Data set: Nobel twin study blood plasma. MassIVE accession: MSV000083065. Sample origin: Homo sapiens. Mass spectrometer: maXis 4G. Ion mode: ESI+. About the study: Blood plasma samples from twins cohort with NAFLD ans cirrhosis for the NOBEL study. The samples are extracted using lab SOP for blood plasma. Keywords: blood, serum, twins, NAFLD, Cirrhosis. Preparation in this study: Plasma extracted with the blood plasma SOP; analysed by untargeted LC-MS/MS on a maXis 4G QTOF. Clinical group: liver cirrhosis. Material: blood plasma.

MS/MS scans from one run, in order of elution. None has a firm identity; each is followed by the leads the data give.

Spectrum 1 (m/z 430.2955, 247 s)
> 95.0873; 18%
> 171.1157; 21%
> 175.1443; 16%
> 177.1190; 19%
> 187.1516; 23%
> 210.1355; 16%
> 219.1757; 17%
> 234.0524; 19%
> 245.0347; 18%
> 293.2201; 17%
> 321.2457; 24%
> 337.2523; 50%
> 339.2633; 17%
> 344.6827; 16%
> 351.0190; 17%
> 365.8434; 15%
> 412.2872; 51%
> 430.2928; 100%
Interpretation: Main product ions: 337.2523 C24H33O+, 171.1157 C13H15+. Ion formula probably C26H40NO4+. Much of the strong signal is not assigned to this ion.

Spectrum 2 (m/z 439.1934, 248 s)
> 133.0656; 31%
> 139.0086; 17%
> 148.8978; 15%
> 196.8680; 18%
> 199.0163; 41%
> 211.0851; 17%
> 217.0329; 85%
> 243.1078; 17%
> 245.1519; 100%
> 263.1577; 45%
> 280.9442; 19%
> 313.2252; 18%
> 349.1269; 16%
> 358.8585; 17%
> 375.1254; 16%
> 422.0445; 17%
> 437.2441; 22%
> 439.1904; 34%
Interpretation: Ion formula probably C20H32NaO9+.

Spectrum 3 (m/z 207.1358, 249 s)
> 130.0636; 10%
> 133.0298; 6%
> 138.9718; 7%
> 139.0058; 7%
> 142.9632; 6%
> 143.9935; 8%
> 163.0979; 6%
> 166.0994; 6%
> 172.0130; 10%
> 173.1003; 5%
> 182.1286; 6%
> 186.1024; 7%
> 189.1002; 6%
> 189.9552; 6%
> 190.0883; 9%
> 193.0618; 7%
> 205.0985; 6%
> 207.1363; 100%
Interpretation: Ion formula probably C11H20NaO2+. This ion alone may not settle the call.

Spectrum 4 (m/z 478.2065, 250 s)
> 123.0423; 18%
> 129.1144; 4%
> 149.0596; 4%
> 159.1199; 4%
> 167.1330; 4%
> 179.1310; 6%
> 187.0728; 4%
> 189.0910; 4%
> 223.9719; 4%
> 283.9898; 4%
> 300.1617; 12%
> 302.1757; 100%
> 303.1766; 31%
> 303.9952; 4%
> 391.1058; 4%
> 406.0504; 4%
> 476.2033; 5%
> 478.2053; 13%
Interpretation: Ion formula probably C24H32NO9+. A better scan would help confirm this.

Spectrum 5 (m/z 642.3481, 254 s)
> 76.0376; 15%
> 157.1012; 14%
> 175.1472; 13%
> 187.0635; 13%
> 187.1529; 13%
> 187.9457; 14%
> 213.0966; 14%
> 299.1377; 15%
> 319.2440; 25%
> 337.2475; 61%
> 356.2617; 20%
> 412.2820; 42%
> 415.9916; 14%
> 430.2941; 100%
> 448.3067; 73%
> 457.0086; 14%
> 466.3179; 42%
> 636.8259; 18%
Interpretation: Fragments: 430.2941 C26H40NO4+, 213.0966 C7H17O7+, 157.1012 C12H13+. Likely formula C32H51NO12 ([M+H]+, ion C32H52NO12+).

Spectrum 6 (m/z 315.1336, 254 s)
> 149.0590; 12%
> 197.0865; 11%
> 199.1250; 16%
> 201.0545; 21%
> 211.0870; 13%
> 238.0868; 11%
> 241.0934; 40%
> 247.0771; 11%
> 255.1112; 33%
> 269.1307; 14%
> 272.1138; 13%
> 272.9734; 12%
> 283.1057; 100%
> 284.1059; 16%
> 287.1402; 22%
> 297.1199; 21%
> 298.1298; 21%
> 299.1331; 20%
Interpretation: Precursor loses C2H4O2 to 255.1112.

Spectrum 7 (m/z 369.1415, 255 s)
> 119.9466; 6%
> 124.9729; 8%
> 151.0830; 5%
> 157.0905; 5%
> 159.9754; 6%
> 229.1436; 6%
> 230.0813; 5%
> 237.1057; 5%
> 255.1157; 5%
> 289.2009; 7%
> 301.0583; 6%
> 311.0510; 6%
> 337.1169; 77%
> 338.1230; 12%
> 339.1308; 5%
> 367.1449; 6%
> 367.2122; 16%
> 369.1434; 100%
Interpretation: Ion formula probably C18H22N2NaO5+. This ion alone may not settle the call.

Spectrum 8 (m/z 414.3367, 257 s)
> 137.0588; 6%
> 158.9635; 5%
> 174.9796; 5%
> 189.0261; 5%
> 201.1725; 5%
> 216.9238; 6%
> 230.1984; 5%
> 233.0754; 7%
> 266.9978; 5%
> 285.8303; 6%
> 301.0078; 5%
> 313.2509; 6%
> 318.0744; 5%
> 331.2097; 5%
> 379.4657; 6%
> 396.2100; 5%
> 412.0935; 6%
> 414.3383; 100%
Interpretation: Ion formula probably C27H44NO2+.

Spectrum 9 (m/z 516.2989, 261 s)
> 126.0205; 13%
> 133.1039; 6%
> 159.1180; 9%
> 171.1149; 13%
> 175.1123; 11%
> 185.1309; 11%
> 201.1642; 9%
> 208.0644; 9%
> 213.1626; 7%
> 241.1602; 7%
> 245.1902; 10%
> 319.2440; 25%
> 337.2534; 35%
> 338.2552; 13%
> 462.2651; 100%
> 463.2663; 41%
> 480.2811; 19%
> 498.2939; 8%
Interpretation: Tentatively Taurocholic acid, CC(CCC(=O)NCCS(=O)(=O)O)C1CCC2C3C(O)CC4CC(O)CCC4(C)C3CC(O)C12C or a related isomer (C26H45NO7S, [M+H]+). Class: Steroids and steroid derivatives. Confidence 0.57.

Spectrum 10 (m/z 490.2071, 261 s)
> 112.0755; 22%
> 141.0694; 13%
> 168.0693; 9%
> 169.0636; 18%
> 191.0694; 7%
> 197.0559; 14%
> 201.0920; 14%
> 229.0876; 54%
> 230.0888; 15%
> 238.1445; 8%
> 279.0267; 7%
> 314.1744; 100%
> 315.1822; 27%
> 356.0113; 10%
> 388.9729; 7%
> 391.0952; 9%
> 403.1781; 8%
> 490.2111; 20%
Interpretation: Ion formula probably C25H32NO9+. Confidence 0.79.

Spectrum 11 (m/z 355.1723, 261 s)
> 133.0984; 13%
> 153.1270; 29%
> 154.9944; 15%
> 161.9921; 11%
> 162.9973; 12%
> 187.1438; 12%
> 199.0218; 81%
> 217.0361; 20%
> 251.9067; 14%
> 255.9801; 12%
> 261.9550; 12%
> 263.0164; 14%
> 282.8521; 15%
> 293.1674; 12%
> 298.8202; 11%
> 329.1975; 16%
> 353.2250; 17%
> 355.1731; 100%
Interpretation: Fragments: 199.0218 C6H8NaO6+, 154.9944 C4H4NaO5+, 153.1270 C10H17O+. Likely formula C16H28O7 ([M+Na]+, ion C16H28NaO7+).

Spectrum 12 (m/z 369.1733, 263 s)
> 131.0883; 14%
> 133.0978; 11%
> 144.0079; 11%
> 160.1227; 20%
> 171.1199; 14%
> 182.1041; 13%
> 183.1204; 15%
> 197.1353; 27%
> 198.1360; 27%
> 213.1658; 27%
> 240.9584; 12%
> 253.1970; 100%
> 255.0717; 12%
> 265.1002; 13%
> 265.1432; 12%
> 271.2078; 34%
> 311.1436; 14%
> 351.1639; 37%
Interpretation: Likely formula C19H28O5S ([M+H]+, ion C19H29O5S+).

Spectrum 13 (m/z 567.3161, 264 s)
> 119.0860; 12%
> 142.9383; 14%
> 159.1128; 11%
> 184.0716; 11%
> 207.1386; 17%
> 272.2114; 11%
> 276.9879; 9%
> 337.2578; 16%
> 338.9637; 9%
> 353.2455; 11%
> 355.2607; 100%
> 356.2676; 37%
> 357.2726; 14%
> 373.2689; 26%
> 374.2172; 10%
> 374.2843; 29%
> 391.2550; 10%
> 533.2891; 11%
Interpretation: Composition C30H47O10+; not identified further. A better scan would help confirm this.

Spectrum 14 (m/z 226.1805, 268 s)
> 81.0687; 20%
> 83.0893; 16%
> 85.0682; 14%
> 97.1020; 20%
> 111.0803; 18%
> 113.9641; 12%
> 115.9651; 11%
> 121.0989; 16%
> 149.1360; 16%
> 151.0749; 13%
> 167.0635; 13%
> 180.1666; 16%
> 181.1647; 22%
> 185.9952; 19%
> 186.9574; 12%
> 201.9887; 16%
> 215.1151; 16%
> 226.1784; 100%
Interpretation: Composition C13H24NO2+; not identified further. A better scan would help confirm this. Much of the strong signal is not assigned to this ion.

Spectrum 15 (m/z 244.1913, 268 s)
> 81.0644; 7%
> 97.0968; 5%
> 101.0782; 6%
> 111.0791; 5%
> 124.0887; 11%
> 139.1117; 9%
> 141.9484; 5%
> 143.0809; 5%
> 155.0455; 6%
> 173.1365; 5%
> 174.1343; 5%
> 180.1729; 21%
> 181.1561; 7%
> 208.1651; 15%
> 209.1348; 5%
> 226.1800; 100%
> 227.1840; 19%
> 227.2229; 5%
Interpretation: Likely formula C13H25NO3 ([M+H]+, ion C13H26NO3+). Confidence 0.80.
Ranked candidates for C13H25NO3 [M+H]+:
- N-Undecanoylglycine, CCCCCCCCCCC(=O)NCC(=O)O: 0.45
- none of these: 0.55

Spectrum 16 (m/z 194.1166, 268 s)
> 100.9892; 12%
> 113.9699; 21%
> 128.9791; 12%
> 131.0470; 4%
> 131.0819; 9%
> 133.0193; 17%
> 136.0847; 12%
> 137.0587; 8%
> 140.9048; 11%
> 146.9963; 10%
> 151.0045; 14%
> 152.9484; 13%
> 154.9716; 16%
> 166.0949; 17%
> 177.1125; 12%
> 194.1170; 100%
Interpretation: Ion formula probably C11H16NO2+. A better scan would help confirm this. Much of the strong signal is not assigned to this ion.

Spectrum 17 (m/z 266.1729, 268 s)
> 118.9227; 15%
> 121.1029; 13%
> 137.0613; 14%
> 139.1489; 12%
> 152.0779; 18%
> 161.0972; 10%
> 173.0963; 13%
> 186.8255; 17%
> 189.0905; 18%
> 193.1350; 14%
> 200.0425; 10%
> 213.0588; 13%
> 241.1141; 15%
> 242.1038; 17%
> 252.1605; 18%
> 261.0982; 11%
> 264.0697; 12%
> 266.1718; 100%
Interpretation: Composition C13H25NNaO3+; not identified further. This ion alone may not settle the call. Much of the strong signal is not assigned to this ion.

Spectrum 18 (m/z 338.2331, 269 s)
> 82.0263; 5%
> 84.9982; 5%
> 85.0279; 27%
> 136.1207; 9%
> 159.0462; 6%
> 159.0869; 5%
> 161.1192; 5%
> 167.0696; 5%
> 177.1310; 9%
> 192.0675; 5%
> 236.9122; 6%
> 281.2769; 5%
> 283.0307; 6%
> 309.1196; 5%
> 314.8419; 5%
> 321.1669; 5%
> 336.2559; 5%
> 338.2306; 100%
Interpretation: Ion formula probably C19H32NO4+. A better scan would help confirm this.

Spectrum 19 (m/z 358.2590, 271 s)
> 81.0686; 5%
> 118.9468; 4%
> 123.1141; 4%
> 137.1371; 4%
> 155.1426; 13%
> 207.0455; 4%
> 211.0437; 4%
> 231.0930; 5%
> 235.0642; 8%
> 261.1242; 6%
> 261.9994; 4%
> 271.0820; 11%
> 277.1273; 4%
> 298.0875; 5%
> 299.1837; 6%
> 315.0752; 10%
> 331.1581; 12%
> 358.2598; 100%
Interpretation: Ion formula probably C19H36NO5+. A better scan would help confirm this.

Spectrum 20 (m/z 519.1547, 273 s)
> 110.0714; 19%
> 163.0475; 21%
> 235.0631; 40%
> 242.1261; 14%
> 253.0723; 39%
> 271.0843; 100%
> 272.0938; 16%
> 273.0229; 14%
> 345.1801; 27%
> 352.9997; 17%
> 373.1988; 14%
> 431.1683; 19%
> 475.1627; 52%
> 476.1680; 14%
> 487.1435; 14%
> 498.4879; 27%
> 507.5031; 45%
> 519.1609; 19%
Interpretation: Fragments with one fitting formula: 110.0714 C5H8N3+.

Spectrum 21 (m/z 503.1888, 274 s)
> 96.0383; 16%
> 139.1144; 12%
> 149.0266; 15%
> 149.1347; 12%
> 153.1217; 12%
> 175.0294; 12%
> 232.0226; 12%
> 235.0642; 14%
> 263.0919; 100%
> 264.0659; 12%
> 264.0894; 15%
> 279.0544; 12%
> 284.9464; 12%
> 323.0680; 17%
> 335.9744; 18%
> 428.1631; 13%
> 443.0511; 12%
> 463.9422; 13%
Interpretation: Ion formula probably C24H32NaO10+. A better scan would help confirm this. Much of the strong signal is not assigned to this ion.

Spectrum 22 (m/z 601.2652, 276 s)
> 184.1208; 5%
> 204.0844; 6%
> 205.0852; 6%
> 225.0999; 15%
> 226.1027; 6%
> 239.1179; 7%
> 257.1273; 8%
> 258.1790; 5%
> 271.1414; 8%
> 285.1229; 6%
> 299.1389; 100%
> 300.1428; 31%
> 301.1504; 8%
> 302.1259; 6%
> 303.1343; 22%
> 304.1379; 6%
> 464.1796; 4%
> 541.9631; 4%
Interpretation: Likely formula C33H36N4O7 ([M+H]+, ion C33H37N4O7+). Class: Tetrapyrroles and derivatives. Confidence 0.76.

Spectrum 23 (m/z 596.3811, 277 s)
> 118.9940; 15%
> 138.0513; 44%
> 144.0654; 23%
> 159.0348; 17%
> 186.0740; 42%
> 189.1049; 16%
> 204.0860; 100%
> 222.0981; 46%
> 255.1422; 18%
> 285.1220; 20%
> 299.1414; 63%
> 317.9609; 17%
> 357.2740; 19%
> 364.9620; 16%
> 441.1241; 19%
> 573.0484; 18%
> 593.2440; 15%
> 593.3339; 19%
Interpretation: Ion formula probably C32H54NO9+. A better scan would help confirm this.

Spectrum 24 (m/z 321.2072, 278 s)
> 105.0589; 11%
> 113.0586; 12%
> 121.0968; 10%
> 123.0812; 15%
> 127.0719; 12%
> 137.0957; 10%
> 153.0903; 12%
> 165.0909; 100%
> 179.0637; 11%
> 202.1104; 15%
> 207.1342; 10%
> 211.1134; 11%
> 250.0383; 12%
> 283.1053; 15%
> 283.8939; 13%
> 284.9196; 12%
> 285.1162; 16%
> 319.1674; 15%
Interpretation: Ion formula probably C19H29O4+. A better scan would help confirm this.

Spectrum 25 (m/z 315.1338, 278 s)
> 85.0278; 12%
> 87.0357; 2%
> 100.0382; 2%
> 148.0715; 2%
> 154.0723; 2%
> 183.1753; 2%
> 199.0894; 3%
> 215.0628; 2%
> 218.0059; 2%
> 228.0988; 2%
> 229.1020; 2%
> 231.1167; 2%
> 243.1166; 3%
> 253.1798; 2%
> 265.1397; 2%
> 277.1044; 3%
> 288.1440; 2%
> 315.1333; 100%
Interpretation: Ion formula probably C17H19N2O4+.
